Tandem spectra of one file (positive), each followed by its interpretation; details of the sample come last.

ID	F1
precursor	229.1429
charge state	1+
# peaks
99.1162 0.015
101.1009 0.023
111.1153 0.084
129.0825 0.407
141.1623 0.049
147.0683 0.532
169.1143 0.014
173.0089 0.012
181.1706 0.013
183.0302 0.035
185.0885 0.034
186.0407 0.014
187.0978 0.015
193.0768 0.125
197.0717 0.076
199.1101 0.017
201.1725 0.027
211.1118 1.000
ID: Best ion formula, uncertain: C12H21O4+. A better scan would help confirm this. Some main peaks are unassigned, so the spectrum may be mixed. Elutes at 9.9 min.

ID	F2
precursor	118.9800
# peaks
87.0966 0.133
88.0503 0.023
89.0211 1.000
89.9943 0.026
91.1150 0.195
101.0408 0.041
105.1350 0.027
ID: Likely inorganic or metal-containing ion. A better scan would help confirm this. (p = 0.78). Elutes at 9.9 min.

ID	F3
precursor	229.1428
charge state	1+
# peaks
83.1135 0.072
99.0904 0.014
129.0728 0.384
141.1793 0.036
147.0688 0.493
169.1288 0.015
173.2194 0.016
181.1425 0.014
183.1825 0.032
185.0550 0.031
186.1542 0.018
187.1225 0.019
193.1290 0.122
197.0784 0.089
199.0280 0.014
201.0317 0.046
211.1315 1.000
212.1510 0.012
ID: Best ion formula, uncertain: C12H21O4+. A better scan would help confirm this. (p = 0.77). Elutes at 9.9 min.
Peaks: 211.1315 = C12H19O3+

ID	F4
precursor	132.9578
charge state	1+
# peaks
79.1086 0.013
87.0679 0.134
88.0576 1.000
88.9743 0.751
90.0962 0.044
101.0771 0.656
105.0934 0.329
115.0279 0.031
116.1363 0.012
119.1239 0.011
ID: Likely inorganic or metal-containing ion. A better scan would help confirm this. (p = 0.69). Elutes at 9.9 min.

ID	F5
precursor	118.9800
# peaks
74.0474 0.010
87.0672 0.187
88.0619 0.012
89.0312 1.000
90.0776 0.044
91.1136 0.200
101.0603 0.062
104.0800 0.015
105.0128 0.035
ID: Likely inorganic or metal-containing ion. A better scan would help confirm this. (p = 0.78). Elutes at 9.9 min.

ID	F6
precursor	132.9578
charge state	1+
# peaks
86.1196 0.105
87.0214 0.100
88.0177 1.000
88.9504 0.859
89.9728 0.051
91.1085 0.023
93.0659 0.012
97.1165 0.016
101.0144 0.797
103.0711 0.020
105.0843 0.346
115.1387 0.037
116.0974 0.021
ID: Likely inorganic or metal-containing ion. A better scan would help confirm this. (p = 0.65). Elutes at 9.9 min.

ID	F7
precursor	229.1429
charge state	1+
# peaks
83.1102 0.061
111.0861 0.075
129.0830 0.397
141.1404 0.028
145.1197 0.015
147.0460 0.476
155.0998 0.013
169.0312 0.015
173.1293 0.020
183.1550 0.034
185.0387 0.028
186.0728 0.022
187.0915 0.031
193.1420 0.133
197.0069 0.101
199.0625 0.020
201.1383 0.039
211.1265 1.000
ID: Best ion formula, uncertain: C12H21O4+. A better scan would help confirm this. Some main peaks are unassigned, so the spectrum may be mixed. Elutes at 9.9 min.

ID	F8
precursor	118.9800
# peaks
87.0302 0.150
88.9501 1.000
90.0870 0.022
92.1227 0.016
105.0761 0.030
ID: Likely inorganic or metal-containing ion. A better scan would help confirm this. (p = 0.78). Elutes at 9.9 min.

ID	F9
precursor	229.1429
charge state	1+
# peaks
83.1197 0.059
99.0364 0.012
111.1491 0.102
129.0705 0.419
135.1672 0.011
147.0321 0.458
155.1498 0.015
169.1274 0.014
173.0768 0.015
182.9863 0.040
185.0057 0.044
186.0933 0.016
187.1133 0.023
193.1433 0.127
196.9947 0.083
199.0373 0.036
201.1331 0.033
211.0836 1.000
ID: Best ion formula, uncertain: C12H21O4+. A better scan would help confirm this. Some main peaks are unassigned, so the spectrum may be mixed. Elutes at 9.9 min.

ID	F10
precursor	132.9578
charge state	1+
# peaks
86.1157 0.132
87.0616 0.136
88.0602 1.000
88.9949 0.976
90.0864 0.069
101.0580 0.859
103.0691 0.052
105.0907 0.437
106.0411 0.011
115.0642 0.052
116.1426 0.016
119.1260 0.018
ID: Likely inorganic or metal-containing ion. A better scan would help confirm this. (p = 0.67). Elutes at 9.9 min.

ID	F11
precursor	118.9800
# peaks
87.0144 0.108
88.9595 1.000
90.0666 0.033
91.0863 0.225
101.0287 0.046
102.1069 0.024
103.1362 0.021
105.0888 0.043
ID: Likely inorganic or metal-containing ion. A better scan would help confirm this. (p = 0.78). Elutes at 9.9 min.

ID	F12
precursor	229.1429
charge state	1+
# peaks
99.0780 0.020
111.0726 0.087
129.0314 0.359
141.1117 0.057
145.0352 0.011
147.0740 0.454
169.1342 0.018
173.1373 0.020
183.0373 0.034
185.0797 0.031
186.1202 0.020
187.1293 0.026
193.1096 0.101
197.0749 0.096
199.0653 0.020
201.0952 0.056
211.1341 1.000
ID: Best ion formula, uncertain: C12H21O4+. A better scan would help confirm this. (p = 0.73). Elutes at 9.9 min.
Peaks: 211.1341 = C12H19O3+

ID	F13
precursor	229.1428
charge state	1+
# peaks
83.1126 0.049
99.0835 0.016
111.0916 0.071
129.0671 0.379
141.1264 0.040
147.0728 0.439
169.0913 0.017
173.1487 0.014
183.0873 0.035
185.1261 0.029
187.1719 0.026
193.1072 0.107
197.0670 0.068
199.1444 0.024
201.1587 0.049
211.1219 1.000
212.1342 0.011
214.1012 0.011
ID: Best ion formula, uncertain: C12H21O4+. A better scan would help confirm this. Some main peaks are unassigned, so the spectrum may be mixed. Elutes at 10.0 min.

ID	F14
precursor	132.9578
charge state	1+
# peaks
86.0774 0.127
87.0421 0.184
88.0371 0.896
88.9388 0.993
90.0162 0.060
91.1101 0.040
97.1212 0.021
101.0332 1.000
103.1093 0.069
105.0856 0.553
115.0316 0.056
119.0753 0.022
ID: Likely inorganic or metal-containing ion. A better scan would help confirm this. (p = 0.73). Elutes at 10.0 min.

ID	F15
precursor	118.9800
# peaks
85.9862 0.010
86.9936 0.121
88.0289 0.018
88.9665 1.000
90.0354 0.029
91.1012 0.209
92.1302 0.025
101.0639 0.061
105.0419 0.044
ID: Likely inorganic or metal-containing ion. A better scan would help confirm this. (p = 0.78). Elutes at 10.0 min.

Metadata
Sample origin: Homo sapiens
Instrument: LTQ Orbitrap Velos (Thermo Scientific)
Preparation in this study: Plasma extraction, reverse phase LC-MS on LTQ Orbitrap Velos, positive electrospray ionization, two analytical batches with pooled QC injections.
Sample metadata: material: maternal plasma
Title: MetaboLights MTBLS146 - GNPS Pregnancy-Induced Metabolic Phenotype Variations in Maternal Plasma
Keywords: Homo sapiens
MassIVE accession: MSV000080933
